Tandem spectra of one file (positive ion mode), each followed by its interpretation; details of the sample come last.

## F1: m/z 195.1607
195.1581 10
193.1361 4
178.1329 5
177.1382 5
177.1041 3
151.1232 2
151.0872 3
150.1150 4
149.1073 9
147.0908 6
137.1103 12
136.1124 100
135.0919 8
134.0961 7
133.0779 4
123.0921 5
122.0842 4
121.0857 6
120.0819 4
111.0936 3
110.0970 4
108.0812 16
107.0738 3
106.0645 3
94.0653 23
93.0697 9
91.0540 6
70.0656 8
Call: Ion C10H19N4+, likely [M+H]+ of C10H18N4; structure open. tR 0.3 min.

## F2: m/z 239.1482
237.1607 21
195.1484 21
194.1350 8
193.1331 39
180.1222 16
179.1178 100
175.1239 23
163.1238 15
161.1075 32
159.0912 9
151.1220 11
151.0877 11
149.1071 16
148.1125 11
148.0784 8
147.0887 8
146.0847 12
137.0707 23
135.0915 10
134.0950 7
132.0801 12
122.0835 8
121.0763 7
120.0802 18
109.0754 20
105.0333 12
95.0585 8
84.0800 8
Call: Ion formula probably C11H19N4O2+. This spectrum alone may not be enough to confirm it. tR 0.9 min.

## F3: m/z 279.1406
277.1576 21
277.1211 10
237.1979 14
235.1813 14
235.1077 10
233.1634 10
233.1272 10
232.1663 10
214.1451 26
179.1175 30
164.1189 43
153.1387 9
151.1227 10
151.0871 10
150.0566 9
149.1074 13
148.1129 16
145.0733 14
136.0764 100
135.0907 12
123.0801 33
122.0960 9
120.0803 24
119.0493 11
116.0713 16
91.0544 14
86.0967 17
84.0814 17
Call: Fragments with one fitting formula: 116.0713 C5H10NO2+, 86.0967 C5H12N+, 84.0814 C5H10N+. Commonly read as 86.0967 (leucine or isoleucine immonium), 84.0814 (lysine or pipecolate immonium), though other structures fit. No formula scored well. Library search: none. tR 0.6 min.

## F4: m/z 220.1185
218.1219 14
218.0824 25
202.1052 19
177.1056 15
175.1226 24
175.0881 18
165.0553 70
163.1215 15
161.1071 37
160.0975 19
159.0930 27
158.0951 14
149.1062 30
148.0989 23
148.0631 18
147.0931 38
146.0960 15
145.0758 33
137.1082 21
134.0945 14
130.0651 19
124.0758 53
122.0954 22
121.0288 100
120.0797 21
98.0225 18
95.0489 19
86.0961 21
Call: Mass differences fit C2H4O2 to 160.0975. [M+H]+ of C9H17NO5, probably pantothenic acid, CC(C)(CO)C(O)C(=O)NCCC(=O)O. This scan alone may not settle the call. tR 0.6 min.
Structure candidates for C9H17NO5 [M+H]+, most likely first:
0.73 pantothenic acid, CC(C)(CO)C(O)C(=O)NCCC(=O)O
0.03 3-[(3,5-dihydroxy-3-methylpentanoyl)amino]propanoic acid, CC(O)(CCO)CC(=O)NCCC(=O)O
0.24 other

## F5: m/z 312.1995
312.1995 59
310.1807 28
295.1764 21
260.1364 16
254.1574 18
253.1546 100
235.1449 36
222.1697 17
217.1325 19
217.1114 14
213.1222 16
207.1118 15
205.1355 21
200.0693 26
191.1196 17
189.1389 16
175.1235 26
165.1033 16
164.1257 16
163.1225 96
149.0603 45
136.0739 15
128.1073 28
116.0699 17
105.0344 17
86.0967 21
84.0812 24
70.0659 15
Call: Fragments with one fitting formula: 116.0699 C5H10NO2+, 86.0967 C5H12N+, 84.0812 C5H10N+. Commonly read as 86.0967 (leucine or isoleucine immonium), 84.0812 (lysine or pipecolate immonium), though other structures fit. No formula scored well. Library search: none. tR 0.7 min.

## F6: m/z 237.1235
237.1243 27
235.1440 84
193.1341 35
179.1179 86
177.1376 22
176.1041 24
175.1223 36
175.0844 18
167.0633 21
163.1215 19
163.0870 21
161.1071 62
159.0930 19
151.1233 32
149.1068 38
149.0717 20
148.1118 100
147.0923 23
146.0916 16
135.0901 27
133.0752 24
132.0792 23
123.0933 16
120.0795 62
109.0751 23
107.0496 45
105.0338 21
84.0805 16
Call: Mass differences fit CO2 to 193.1341, C2H2O3 to 163.1215, C3H2O3 to 151.1233. Ion C12H17N2O3+, likely [M+H]+ of C12H16N2O3; structure open. tR 0.7 min.

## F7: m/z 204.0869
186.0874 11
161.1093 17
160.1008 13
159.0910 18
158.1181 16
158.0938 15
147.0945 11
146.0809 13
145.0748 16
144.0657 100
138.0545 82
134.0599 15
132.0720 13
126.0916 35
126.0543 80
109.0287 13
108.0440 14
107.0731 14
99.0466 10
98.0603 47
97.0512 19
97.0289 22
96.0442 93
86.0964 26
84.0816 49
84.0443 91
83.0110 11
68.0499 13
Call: Mass differences fit C2H4O2 to 144.0657. [M+H-H2O]+ of C8H15NO6; a weak lead is N-acetylglucosamine, CC(=O)NC1C(O)OC(CO)C(O)C1O or something close to it. tR 0.5 min.
Structure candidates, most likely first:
0.48 N-acetylglucosamine, CC(=O)NC1C(O)OC(CO)C(O)C1O as [M+H-H2O]+
0.05 N-Acetyl-D-Mannosamine, CC(=O)NC(C=O)C(O)C(O)C(O)CO as [M+H-H2O]+
0.04 CC(=O)NC1C2OCC(O2)C(O)C1O as [M+H]+
0.43 other

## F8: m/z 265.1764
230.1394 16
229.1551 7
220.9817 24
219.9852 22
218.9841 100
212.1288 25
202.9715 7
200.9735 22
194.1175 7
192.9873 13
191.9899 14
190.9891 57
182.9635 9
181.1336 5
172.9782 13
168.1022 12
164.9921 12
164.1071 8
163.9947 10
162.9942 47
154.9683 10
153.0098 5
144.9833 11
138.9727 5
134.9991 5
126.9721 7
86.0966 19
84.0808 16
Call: Mass differences fit H2O + NH3 to 230.1394. Ion formula probably C11H25N2O5+. Some main peaks are unassigned, so the spectrum may be mixed. tR 0.2 min.

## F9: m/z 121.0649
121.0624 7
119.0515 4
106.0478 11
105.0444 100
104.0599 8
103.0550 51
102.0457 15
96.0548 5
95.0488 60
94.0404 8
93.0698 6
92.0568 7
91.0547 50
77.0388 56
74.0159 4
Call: Mass differences fit H2O to 103.0550, CH2O to 91.0547. Composition C8H9O+; not identified further. tR 0.4 min.

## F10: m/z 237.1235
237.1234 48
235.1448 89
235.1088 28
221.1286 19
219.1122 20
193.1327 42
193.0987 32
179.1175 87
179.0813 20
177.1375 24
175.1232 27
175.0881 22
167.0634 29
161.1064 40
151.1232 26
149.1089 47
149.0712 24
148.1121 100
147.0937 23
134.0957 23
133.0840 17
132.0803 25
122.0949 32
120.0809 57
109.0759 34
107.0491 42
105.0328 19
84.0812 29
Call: Mass differences fit H2O to 219.1122, CO2 to 193.1327, C3H2O3 to 151.1232. Ion formula probably C12H17N2O3+. tR 0.6 min.

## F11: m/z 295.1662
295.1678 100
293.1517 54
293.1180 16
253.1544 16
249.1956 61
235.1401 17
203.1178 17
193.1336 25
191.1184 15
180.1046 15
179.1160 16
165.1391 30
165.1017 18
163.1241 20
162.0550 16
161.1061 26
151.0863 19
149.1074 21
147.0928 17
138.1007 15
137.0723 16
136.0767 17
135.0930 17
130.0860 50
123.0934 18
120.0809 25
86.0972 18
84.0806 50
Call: Mass differences fit C2H2O to 253.1544, C5H8O4 to 163.1241, C6H10O4 to 149.1074. Fragments with one fitting formula: 123.0934 C7H11N2+, 86.0972 C5H12N+, 84.0806 C5H10N+. Commonly read as 86.0972 (leucine or isoleucine immonium), 84.0806 (lysine or pipecolate immonium), though other structures fit. No formula scored well. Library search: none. tR 0.7 min.

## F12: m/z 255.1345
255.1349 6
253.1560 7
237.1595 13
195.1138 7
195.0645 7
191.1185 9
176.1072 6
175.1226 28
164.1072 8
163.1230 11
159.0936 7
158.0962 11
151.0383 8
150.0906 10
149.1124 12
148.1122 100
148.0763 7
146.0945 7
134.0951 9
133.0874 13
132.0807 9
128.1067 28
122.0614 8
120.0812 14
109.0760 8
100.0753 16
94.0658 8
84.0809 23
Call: Ion C12H19N2O4+, likely [M+H]+ of C12H18N2O4; structure open. tR 0.6 min.
Structure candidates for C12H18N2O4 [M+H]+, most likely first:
0.30 pyrraline, NC(CCCCn1c(C=O)ccc1CO)C(=O)O
0.70 other

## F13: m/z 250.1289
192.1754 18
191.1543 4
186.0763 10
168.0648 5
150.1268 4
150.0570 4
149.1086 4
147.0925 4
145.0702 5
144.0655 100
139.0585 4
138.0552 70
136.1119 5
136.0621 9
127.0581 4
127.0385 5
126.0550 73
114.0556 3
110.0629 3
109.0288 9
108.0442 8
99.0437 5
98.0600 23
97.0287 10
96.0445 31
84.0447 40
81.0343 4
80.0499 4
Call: [M+H]+ of C10H19NO6; best candidate, uncertain: CCOC1OC(CO)C(O)C(O)C1NC(C)=O. Likely class: Organooxygen compounds. tR 0.4 min.
Structure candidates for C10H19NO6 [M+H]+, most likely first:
0.60 CCOC1OC(CO)C(O)C(O)C1NC(C)=O
0.05 COC1OC(CO)C(O)C(OC)C1NC(C)=O
0.35 other

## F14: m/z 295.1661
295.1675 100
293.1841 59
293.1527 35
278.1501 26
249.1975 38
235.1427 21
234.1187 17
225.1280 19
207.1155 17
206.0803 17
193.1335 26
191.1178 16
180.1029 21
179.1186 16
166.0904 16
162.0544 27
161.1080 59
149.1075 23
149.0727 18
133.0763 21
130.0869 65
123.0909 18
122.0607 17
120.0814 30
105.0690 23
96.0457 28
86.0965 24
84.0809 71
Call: Mass differences fit C2H4O2 to 235.1427, C6H10O4 to 149.1075. Fragments with one fitting formula: 86.0965 C5H12N+, 84.0809 C5H10N+. Commonly read as 86.0965 (leucine or isoleucine immonium), 84.0809 (lysine or pipecolate immonium), though other structures fit. No formula scored well. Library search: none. tR 0.8 min.

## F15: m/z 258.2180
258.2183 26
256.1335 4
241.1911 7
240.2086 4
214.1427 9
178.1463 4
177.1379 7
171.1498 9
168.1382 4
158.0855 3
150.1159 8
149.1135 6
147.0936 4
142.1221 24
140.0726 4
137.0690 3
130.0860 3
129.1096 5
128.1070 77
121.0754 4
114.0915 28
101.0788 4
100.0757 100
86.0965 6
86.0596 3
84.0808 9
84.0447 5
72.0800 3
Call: Ion C13H28N3O2+, likely [M+H]+ of C13H27N3O2; structure open. tR 0.6 min.
Structure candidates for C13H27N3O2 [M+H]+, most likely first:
0.12 CCCC(=O)NCCCCNCCCNC(C)=O (in silico)
0.07 CCCC(=O)NCCCNCCCCNC(C)=O (in silico)
0.81 other

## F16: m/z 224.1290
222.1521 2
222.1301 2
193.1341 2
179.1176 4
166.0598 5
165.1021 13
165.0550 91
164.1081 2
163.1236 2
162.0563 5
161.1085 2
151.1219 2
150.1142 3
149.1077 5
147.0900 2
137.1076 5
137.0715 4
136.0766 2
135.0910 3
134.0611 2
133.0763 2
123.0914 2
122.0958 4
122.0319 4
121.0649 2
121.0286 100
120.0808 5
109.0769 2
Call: Mass differences fit C3H9N to 165.0550. Ion C12H18NO3+, likely [M]+ of C12H18NO3; structure open. tR 0.6 min.
Structure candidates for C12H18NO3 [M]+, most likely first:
0.29 4-Hydroxybenzoylcholine, C[N+](C)(C)CCOC(=O)c1ccc(O)cc1
0.71 other

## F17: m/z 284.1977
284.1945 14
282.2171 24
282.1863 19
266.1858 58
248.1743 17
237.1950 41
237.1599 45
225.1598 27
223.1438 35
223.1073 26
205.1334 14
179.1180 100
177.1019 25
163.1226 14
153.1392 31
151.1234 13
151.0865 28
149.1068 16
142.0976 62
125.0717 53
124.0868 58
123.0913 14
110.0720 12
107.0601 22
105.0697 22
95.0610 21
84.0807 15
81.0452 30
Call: Mass differences fit H2O to 266.1858, 2 H2O to 248.1743. Ion formula probably C14H26N3O3+. tR 0.8 min.

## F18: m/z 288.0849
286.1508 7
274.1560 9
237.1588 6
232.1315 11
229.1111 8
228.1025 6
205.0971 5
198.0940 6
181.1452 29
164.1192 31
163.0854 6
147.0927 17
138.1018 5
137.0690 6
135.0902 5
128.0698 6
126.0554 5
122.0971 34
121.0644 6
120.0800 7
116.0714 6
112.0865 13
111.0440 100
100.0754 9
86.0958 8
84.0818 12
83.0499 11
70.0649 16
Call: [M+K]+ of C10H19NO6; best candidate, uncertain: CCOC1OC(CO)C(O)C(O)C1NC(C)=O. Likely class: Organooxygen compounds. This ion alone may not settle the call. tR 0.5 min.

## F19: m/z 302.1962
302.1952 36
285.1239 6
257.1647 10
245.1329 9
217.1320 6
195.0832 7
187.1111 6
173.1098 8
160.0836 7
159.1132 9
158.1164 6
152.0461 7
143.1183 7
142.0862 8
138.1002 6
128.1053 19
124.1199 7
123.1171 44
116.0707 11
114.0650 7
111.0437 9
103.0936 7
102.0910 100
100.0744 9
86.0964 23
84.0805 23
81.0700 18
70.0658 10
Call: Ion formula probably C15H28NO5+. This scan alone may not settle the call. tR 0.8 min.
Structure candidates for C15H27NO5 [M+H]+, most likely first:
0.10 CCON1C(C)(C)CC(OC(=O)CCC(=O)O)CC1(C)C
0.07 CC1(C)CC(OC(=O)CCC(=O)O)CC(C)(C)N1CCO
0.03 CC(CC=O)CN(C(=O)OC(C)(C)C)C(=O)OC(C)(C)C
0.80 other

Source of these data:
Organism or sample type: Homo sapiens
Instrument: impact
Sample metadata: method: C18 reverse phase, positive ESI, Bruker Maxis Impact; clinical group: healthy; extract: methanol-water (1:1); material: feces
Dataset: SEED Grants - - Fecal
Accession: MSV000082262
